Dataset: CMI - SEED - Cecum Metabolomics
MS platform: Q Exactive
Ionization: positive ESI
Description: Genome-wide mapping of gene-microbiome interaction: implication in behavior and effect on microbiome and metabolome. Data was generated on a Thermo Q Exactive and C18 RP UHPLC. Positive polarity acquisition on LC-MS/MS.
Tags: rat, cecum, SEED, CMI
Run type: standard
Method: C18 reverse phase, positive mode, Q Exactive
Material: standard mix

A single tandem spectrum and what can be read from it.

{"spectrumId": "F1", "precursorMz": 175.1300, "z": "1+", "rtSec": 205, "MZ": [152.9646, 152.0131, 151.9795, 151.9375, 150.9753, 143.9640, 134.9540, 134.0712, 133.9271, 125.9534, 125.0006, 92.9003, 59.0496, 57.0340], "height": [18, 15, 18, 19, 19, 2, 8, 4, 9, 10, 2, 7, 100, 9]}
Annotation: No confident formula. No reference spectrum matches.
